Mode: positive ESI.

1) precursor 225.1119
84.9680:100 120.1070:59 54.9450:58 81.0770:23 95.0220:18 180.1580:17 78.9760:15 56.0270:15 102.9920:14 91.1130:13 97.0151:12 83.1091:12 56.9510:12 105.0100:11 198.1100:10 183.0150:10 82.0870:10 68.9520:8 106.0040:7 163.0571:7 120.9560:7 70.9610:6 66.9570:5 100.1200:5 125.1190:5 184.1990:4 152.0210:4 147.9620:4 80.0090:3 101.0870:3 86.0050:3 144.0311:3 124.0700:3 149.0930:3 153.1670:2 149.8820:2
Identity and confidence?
Composition C12H17O4+; not identified further. A better scan would help confirm this. Some main peaks are unassigned, so the spectrum may be mixed. Retention time: 695 s.

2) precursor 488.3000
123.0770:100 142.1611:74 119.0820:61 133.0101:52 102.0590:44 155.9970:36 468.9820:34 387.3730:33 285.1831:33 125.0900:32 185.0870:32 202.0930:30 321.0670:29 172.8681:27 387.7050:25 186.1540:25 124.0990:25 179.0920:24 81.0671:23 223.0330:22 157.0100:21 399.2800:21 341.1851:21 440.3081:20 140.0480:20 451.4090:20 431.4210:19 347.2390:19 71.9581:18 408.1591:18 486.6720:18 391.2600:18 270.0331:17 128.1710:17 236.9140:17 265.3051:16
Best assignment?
Ion formula probably C28H42NO6+. A better scan would help confirm this. Retention time: 695 s.

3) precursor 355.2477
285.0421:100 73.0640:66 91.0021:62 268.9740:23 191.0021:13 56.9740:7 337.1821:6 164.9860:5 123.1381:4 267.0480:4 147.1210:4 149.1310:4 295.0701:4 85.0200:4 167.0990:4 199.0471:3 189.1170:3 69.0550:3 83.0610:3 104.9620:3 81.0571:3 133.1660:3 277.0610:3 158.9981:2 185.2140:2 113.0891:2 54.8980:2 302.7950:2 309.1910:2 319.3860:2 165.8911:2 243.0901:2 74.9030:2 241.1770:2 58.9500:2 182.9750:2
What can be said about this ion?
Ion formula probably C20H35O5+. Retention time: 695 s.

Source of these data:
Sample origin: Homo sapiens
Instrument: Orbitrap Eclipse
Method: MS/MS in quadrupole linear ion trap
Material: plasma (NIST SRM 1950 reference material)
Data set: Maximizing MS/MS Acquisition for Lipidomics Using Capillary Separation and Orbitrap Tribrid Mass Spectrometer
